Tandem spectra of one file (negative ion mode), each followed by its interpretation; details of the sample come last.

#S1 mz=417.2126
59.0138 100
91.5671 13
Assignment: Composition C20H33O9-; not identified further. A better scan would help confirm this. Confidence 0.95. The spectrum may be mixed. Elutes at 9.7 min. CE 30.
Peak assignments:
  m/z 59.0138 C2H3O2-

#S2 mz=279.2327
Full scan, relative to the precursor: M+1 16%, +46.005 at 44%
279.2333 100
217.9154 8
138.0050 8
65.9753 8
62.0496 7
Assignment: Best ion formula, uncertain: C18H31O2-. A better scan would help confirm this. Elutes at 9.7 min. CE 30.

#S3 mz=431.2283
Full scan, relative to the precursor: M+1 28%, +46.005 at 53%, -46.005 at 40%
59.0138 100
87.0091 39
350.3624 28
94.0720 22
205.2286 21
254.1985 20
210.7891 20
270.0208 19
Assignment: Composition C21H35O9-; not identified further. A better scan would help confirm this. Confidence 0.96. Elutes at 9.7 min. CE 30.
Peak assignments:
  m/z 59.0138 C2H3O2-
  m/z 87.0091 C3H3O3-

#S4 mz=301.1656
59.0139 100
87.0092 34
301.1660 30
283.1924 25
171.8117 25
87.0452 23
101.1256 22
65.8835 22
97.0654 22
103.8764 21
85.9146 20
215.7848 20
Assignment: Best ion formula, uncertain: C15H25O6-. Confidence 0.76. The spectrum may be mixed. Elutes at 9.7 min. CE 30.
Peak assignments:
  m/z 59.0139 C2H3O2-
  m/z 87.0092 C3H3O3-
  m/z 87.0452 C4H7O2-
  m/z 97.0654 C6H9O-
  m/z 301.1660 C15H25O6- (precursor)

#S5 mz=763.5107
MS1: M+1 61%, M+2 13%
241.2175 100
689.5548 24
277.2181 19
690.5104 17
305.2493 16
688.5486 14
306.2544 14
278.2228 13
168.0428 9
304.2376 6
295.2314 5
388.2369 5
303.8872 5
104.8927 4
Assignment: Likely the lipid PE 38:6 (C43H74NO8P, [M-H]-). What was isolated is the M+1 isotope of that ion. Confidence 0.89. Elutes at 9.7 min. CE 30.

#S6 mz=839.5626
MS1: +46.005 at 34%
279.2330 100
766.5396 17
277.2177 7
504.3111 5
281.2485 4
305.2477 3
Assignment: Best ion formula, uncertain: C46H81NO10P-. Elutes at 9.7 min. CE 30.

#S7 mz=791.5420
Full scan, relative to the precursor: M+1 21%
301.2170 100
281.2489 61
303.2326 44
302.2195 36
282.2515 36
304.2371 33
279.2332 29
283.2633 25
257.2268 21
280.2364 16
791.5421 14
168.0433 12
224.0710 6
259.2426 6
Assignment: Likely the lipid PE 40:6 (C45H78NO8P, [M-H]-). What was isolated is the M+1 isotope of that ion. Confidence 0.84. Elutes at 9.7 min. CE 30.

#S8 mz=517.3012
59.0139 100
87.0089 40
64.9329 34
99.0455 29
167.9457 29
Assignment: Best ion formula, uncertain: C26H45O10-. Another ion of the same compound would help confirm this. Confidence 0.53. The spectrum may be mixed. Elutes at 9.7 min. CE 30.
Peak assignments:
  m/z 59.0139 C2H3O2-
  m/z 87.0089 C3H3O3-
  m/z 99.0455 C5H7O2-

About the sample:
Organism: Caenorhabditis elegans
Acquired on: Thermo Orbitrap ID-X Tribrid
Preparation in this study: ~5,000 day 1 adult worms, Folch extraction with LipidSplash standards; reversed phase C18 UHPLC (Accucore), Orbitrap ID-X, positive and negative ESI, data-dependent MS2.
This injection: time: day 1 adult; method: negative mode lipidomics, C18; genotype: wild type; medium: NGM plates with OP50, 51 mM NaCl; material: whole worms (day 1 adults)
Study: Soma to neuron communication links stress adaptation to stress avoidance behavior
